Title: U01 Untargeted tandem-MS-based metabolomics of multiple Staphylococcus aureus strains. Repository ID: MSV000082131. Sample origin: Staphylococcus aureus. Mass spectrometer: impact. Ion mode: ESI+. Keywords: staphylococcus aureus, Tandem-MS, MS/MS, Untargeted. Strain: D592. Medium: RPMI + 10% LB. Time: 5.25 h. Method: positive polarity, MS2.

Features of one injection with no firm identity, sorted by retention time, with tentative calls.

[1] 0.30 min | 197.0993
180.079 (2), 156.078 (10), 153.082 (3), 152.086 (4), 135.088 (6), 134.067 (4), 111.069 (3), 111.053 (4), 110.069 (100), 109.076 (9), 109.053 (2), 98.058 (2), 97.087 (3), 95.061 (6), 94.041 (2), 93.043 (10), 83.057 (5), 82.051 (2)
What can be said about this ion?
Tentative composition C6H14N4NaO2+. This spectrum alone may not be enough to confirm it.
Ranked candidates for C6H14N4O2 [M+Na]+: Arginine, NC(N)=NCCCC(N)C(=O)O: 10%; other: 90%
Peak formulas, by exact mass: 83.057: C2H8N2Na+; 95.061: C5H7N2+; 109.076: C6H9N2+ loss of H5N2NaO2; 110.069: C3H9N3Na+ loss of C3H5NO2

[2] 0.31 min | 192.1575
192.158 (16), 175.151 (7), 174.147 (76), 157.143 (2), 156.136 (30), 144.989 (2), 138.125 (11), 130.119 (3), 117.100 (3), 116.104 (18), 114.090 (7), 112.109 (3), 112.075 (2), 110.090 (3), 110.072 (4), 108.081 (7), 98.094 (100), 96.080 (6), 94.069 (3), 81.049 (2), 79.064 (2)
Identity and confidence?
Ion formula C9H22NO3+; adduct and structure open. This scan alone may not settle the call.

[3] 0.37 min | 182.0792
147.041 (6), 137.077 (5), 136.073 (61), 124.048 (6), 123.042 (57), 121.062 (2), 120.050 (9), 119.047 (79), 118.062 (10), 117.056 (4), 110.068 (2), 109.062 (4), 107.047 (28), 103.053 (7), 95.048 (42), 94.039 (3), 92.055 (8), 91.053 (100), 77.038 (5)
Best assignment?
Ion formula C9H12NO3+; adduct and structure open. This scan alone may not settle the call.

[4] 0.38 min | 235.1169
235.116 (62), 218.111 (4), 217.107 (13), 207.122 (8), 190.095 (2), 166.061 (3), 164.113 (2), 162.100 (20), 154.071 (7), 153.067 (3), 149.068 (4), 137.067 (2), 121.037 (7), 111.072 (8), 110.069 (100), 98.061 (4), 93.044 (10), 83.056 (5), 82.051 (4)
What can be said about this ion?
[M+H]+ of C11H14N4O2, probably Cyclo(his-pro), O=C1C(Cc2cnc[nH]2)N=C(O)C2CCCN12.
Ranked candidates for C11H14N4O2 [M+H]+: Cyclo(his-pro), O=C1C(Cc2cnc[nH]2)N=C(O)C2CCCN12: 86%; other: 14%
Peak formulas, by exact mass: 93.044: C5H5N2+; 110.069: C5H8N3+ histidine immonium; 207.122: C10H15N4O+ loss of CO; 217.107: C11H13N4O+ loss of H2O; 235.116: C11H15N4O2+ (precursor)

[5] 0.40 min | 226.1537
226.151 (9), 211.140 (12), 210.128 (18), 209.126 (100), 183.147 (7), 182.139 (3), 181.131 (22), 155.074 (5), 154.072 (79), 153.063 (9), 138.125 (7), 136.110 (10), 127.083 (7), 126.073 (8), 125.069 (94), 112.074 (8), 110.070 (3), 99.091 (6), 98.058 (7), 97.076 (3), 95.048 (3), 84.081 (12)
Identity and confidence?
Losses from the precursor: NH3 to 209.126, CH3NO to 181.131. Fragments with one fitting formula: 99.091 C5H11N2+, 84.081 C5H10N+. Ranked ion formulas (unconfirmed): C9H21N3NaO2+ (88% of fragment height).

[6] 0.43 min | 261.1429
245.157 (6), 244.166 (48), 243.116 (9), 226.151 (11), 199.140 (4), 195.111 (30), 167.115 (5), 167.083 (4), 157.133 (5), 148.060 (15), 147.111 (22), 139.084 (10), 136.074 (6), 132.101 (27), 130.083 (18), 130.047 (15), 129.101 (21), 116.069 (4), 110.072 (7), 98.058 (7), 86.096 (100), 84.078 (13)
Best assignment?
Ion C11H21N2O5+, likely [M+H]+ of C11H20N2O5; structure open. Class: Carboxylic acids and derivatives.
Peak formulas, by exact mass: 86.096: C5H12N+; 98.058: C5H8NO+; 129.101: C6H13N2O+; 132.101: C6H14NO2+; 136.074: C8H10NO+; 147.111: C6H15N2O2+; 148.060: C5H10NO4+; 157.133: C8H17N2O+; 195.111: C10H15N2O2+ loss of CH6O3

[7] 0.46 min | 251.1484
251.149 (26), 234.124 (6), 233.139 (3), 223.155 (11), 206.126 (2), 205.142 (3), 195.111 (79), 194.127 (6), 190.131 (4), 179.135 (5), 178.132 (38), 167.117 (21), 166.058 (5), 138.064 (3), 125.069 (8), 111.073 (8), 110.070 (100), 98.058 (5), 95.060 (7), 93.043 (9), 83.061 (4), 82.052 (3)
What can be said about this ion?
Ion C12H19N4O2+, likely [M+H]+ of C12H18N4O2; structure open.
Ranked candidates for C12H18N4O2 [M+H]+: Cyclo(histidyl-leucyl), CC(C)CC1NC(=O)C(Cc2cnc[nH]2)NC1=O: 37%; other: 63%
Peak formulas, by exact mass: 93.043: C5H5N2+; 95.060: C5H7N2+; 110.070: C5H8N3+; 125.069: C6H9N2O+; 167.117: C9H15N2O+ loss of C3H4N2O; 178.132: C10H16N3+ loss of C2H3NO2; 194.127: C10H16N3O+ loss of C2H3NO; 195.111: C10H15N2O2+ loss of C2H4N2; 223.155: C11H19N4O+ loss of CO; 234.124: C12H16N3O2+ loss of NH3; 251.149: C12H19N4O2+ (precursor)

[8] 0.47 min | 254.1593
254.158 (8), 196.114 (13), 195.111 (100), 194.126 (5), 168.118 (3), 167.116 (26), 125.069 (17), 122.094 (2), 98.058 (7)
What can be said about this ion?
Tentatively Verpacamide A, NC(N)=NCCCC1NC(=O)C2CCCN2C1=O or a related isomer (C11H19N5O2, [M+H]+). Class: Carboxylic acids and derivatives.
Ranked candidates for C11H19N5O2 [M+H]+: Verpacamide A, NC(N)=NCCCC1NC(=O)C2CCCN2C1=O: 68%; other: 32%
Peak formulas, by exact mass: 167.116: C9H15N2O+ loss of C2H5N3O; 194.126: C10H16N3O+ loss of CH4N2O; 254.158: C11H20N5O2+ (precursor)

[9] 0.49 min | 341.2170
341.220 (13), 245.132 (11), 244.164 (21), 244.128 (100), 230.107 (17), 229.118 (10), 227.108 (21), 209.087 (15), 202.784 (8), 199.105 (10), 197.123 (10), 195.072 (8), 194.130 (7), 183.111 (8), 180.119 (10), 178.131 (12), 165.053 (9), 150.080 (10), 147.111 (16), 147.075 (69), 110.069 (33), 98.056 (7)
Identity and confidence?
Tentative composition C16H29N4O4+. This scan alone may not settle the call.
Ranked candidates for C16H28N4O4 [M+H]+: prolylprolyllysine, NCCCCC(NC(=O)C1CCCN1C(=O)C1CCCN1)C(=O)O: 13%; other: 87%
Peak formulas, by exact mass: 147.075: C5H11N2O3+; 147.111: C6H15N2O2+; 165.053: C9H9O3+; 183.111: C9H15N2O2+; 197.123: C5H17N4O4+; 199.105: C9H15N2O3+; 229.118: C10H17N2O4+; 244.128: C10H18N3O4+ loss of C6H11N; 244.164: C11H22N3O3+ loss of C5H7NO; 341.220: C16H29N4O4+ (precursor)

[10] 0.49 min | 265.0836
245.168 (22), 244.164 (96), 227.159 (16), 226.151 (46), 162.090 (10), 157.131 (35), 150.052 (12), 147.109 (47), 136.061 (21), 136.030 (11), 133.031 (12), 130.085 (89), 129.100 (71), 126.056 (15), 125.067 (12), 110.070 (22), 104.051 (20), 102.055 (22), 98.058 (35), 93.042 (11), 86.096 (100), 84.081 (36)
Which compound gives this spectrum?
Ion C9H17N2O5S+, likely [M+H]+ of C9H16N2O5S; structure open.
Ranked candidates for C9H16N2O5S [M+H]+: CSCCC(NC(=O)CC(N)C(=O)O)C(=O)O: 13%; other: 87%
Peak formulas, by exact mass: 84.081: C5H10N+; 86.096: C5H12N+; 98.058: C5H8NO+; 102.055: C4H8NO2+; 104.051: C4H10NS+; 126.056: C6H8NO2+; 130.085: C6H12NO2+; 133.031: C5H9O2S+; 136.061: C4H10NO4+

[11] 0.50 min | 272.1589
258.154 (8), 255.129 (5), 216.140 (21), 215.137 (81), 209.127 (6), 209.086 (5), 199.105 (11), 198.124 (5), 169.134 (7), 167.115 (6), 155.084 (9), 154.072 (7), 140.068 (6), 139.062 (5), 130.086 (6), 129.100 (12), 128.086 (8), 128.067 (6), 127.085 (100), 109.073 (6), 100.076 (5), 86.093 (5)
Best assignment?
Tentatively Gly-Pro-Val, CC(C)C(NC(=O)C1CCCN1C(=O)CN)C(=O)O or a related isomer (C12H21N3O4, [M+H]+).
Ranked candidates for C12H21N3O4 [M+H]+: Gly-Pro-Val, CC(C)C(NC(=O)C1CCCN1C(=O)CN)C(=O)O: 63%; other: 37%
Peak formulas, by exact mass: 100.076: C5H10NO+; 127.085: C6H11N2O+; 129.100: C6H13N2O+; 130.086: C6H12NO2+; 169.134: C9H17N2O+; 199.105: C9H15N2O3+ loss of C3H7NO; 209.127: C11H17N2O2+ loss of CH5NO2; 215.137: C10H19N2O3+ loss of C2H3NO

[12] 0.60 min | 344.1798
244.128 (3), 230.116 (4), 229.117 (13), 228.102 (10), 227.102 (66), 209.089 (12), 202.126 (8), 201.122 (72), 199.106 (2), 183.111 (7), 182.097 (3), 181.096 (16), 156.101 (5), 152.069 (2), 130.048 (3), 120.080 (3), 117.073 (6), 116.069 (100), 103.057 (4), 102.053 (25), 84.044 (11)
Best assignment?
Tentatively Glu-Val-Pro, CC(C)C(NC(=O)C(N)CCC(=O)O)C(=O)N1CCCC1C(=O)O or a related isomer (C15H25N3O6, [M+H]+). Class: Carboxylic acids and derivatives.
Ranked candidates for C15H25N3O6 [M+H]+: Glu-Val-Pro, CC(C)C(NC(=O)C(N)CCC(=O)O)C(=O)N1CCCC1C(=O)O: 55%; other: 45%
Peak formulas, by exact mass: 84.044: C4H6NO+; 102.053: C4H8NO2+; 116.069: C5H10NO2+; 156.101: C8H14NO2+; 181.096: C9H13N2O2+; 183.111: C9H15N2O2+; 201.122: C9H17N2O3+; 209.089: C10H13N2O3+; 227.102: C10H15N2O4+; 229.117: C10H17N2O4+

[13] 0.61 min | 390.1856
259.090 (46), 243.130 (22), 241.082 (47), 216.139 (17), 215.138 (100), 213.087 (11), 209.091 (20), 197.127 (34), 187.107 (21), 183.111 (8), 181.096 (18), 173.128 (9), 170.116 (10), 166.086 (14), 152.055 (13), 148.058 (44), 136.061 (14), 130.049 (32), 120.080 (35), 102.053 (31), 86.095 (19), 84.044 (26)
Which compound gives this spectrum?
Tentatively Leu-Glu-Glu, CC(C)CC(N)C(=O)NC(CCC(=O)O)C(=O)NC(CCC(=O)O)C(=O)O or a related isomer (C16H27N3O8, [M+H]+).
Ranked candidates for C16H27N3O8 [M+H]+: Leu-Glu-Glu, CC(C)CC(N)C(=O)NC(CCC(=O)O)C(=O)NC(CCC(=O)O)C(=O)O: 7%; Ile-Glu-Glu, CCC(C)C(N)C(=O)NC(CCC(=O)O)C(=O)NC(CCC(=O)O)C(=O)O: 5%; other: 88%
Peak formulas, by exact mass: 84.044: C4H6NO+; 86.095: C5H12N+; 102.053: C4H8NO2+; 120.080: C8H10N+; 130.049: C5H8NO3+; 148.058: C5H10NO4+; 152.055: C4H10NO5+; 166.086: C9H12NO2+; 170.116: C9H16NO2+; 173.128: C8H17N2O2+; 181.096: C9H13N2O2+; 183.111: C9H15N2O2+; 187.107: C8H15N2O3+; 197.127: C10H17N2O2+; 209.091: C10H13N2O3+; 213.087: C9H13N2O4+; 215.138: C10H19N2O3+; 241.082: C10H13N2O5+; 259.090: C10H15N2O6+

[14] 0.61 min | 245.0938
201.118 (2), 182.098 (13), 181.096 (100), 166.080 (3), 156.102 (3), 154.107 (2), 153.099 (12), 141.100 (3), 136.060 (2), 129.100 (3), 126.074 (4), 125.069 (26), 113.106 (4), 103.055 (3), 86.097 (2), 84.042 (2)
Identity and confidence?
Tentatively Cyclo(L-Pro-OMet), C[S+]([O-])CCC1NC(=O)C2CCCN2C1=O or a related isomer (C10H16N2O3S, [M+H]+).
Ranked candidates for C10H16N2O3S [M+H]+: Cyclo(L-Pro-OMet), C[S+]([O-])CCC1NC(=O)C2CCCN2C1=O: 60%; other: 40%
Peak formulas, by exact mass: 181.096: C9H13N2O2+ loss of CH4OS

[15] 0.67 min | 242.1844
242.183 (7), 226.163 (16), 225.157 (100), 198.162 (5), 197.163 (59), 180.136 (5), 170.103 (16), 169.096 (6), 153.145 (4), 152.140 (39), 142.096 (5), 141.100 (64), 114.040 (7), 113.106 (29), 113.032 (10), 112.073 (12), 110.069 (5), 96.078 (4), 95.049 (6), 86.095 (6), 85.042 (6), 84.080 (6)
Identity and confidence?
Ion C12H24N3O2+, likely [M+H]+ of C12H23N3O2; structure open.
Ranked candidates for C12H23N3O2 [M+H]+: 3-(4-aminobutyl)-6-(2-methylpropyl)piperazine-2,5-dione, CC(C)CC1NC(=O)C(CCCCN)NC1=O: 25%; 3-(4-aminobutyl)-6-[(2S)-butan-2-yl]piperazine-2,5-dione, CCC(C)C1NC(=O)C(CCCCN)NC1=O (in silico): 6%; other: 69%
Peak formulas, by exact mass: 84.080: C5H10N+; 86.095: C5H12N+; 95.049: C6H7O+; 110.069: C5H8N3+; 113.106: C6H13N2+; 141.100: C7H13N2O+; 142.096: C6H12N3O+; 169.096: C8H13N2O2+ loss of C4H11N; 180.136: C11H18NO+ loss of CH6N2O; 197.163: C11H21N2O+ loss of CH3NO; 225.157: C12H21N2O2+ loss of NH3; 242.183: C12H24N3O2+ (precursor)

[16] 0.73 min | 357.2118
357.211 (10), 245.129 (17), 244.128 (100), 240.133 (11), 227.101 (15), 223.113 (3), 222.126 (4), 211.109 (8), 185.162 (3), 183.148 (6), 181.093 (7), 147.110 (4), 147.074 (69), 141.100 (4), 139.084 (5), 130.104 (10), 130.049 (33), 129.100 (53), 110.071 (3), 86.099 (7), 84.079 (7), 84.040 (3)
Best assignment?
Tentatively Ile-Pro-Gln, CCC(C)C(N)C(=O)N1CCCC1C(=O)NC(CCC(N)=O)C(=O)O or a related isomer (C16H28N4O5, [M+H]+).
Ranked candidates for C16H28N4O5 [M+H]+: Ile-Pro-Gln, CCC(C)C(N)C(=O)N1CCCC1C(=O)NC(CCC(N)=O)C(=O)O: 38%; Leu-Pro-Gln, CC(C)CC(N)C(=O)N1CCCC1C(=O)NC(CCC(N)=O)C(=O)O: 20%; other: 42%
Peak formulas, by exact mass: 129.100: C6H13N2O+; 130.049: C5H8NO3+; 181.093: C4H13N4O4+; 183.148: C10H19N2O+; 227.101: C10H15N2O4+; 240.133: C11H18N3O3+; 244.128: C10H18N3O4+; 357.211: C16H29N4O5+ (precursor)

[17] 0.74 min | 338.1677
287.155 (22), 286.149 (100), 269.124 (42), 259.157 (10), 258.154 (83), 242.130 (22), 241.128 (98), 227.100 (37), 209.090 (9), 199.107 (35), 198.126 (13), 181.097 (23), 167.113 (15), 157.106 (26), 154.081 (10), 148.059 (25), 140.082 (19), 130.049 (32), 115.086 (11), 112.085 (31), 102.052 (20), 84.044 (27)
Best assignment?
Tentative composition C16H24N3O5+. This spectrum alone may not be enough to confirm it.
Peak formulas, by exact mass: 84.044: C4H6NO+; 115.086: C5H11N2O+; 130.049: C5H8NO3+; 140.082: C6H10N3O+; 148.059: C5H10NO4+; 154.081: C3H12N3O4+; 181.097: C9H13N2O2+; 198.126: C14H16N+; 199.107: C9H15N2O3+; 209.090: C10H13N2O3+; 227.100: C10H15N2O4+

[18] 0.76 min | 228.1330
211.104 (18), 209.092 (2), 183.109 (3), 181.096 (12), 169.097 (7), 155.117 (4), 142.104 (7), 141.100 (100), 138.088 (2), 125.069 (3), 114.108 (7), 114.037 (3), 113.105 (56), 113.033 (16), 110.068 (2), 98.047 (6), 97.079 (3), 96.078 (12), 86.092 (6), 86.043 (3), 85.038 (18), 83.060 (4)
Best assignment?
Ion formula C10H18N3O3+; adduct and structure open. This scan alone may not settle the call.

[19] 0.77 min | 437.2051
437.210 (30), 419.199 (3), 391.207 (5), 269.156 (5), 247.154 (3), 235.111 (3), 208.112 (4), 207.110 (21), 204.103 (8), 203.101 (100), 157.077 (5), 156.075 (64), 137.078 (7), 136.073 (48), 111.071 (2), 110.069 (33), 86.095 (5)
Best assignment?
Ion C20H29N4O7+, likely [M+H]+ of C20H28N4O7; structure open. This scan alone may not settle the call.
Ranked candidates for C20H28N4O7 [M+H]+: CC(NC(=O)C(N)Cc1ccc(O)cc1)C(=O)N1CCCC1C(=O)NC(CO)C(=O)O (in silico): 12%; CC(N)C(=O)NC(Cc1ccc(O)cc1)C(=O)N1CCCC1C(=O)NC(CO)C(=O)O (in silico): 3%; other: 85%
Peak formulas, by exact mass: 86.095: C5H12N+; 156.075: C6H10N3O2+; 203.101: C8H15N2O4+; 207.110: C11H15N2O2+

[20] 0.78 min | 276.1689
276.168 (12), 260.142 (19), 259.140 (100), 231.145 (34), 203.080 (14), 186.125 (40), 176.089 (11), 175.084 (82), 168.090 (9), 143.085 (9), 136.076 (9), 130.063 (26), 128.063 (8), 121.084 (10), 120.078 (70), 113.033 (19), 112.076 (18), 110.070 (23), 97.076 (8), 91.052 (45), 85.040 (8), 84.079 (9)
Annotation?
Ion formula C15H22N3O2+; adduct and structure open. This scan alone may not settle the call.

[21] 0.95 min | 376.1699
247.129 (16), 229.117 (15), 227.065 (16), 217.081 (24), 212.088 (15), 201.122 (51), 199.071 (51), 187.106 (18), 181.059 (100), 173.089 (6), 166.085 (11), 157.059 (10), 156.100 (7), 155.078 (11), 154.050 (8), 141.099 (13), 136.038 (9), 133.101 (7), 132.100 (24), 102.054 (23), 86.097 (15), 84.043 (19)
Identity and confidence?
Tentatively Glu-Asp-Leu, CC(C)CC(NC(=O)C(CC(=O)O)NC(=O)C(N)CCC(=O)O)C(=O)O or a related isomer (C15H25N3O8, [M+H]+). Class: Polypeptides.
Ranked candidates for C15H25N3O8 [M+H]+: Glu-Asp-Leu, CC(C)CC(NC(=O)C(CC(=O)O)NC(=O)C(N)CCC(=O)O)C(=O)O: 18%; Glu-Asp-Ile, CCC(C)C(NC(=O)C(CC(=O)O)NC(=O)C(N)CCC(=O)O)C(=O)O: 8%; other: 74%
Peak formulas, by exact mass: 84.043: C4H6NO+; 86.097: C5H12N+; 102.054: C4H8NO2+; 132.100: C6H14NO2+; 136.038: C7H6NO2+; 154.050: C7H8NO3+; 156.100: C8H14NO2+; 157.059: C6H9N2O3+; 166.085: C9H12NO2+; 181.059: C8H9N2O3+; 187.106: C8H15N2O3+; 199.071: C8H11N2O4+; 201.122: C9H17N2O3+; 217.081: C8H13N2O5+; 227.065: C9H11N2O5+; 229.117: C10H17N2O4+; 247.129: C10H19N2O5+

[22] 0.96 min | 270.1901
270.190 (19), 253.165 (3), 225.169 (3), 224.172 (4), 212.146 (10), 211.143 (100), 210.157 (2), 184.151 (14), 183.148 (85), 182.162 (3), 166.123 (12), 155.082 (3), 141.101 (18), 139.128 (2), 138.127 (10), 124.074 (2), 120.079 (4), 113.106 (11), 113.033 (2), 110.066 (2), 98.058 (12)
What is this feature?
Tentatively cyclo(L-Leu-Arg), CC(C)CC1NC(=O)C(CCCNC(=N)N)NC1=O or a related isomer (C12H23N5O2, [M+H]+). Class: Carboxylic acids and derivatives.
Ranked candidates for C12H23N5O2 [M+H]+: cyclo(L-Leu-Arg), CC(C)CC1NC(=O)C(CCCNC(=N)N)NC1=O: 36%; CCC(C)C1NC(=O)C(CCCNC(=N)N)NC1=O (in silico): 8%; other: 56%
Peak formulas, by exact mass: 113.106: C6H13N2+; 138.127: C9H16N+; 141.101: C7H13N2O+; 166.123: C10H16NO+; 183.148: C10H19N2O+ loss of C2H5N3O; 211.143: C11H19N2O2+ loss of CH5N3; 270.190: C12H24N5O2+ (precursor)
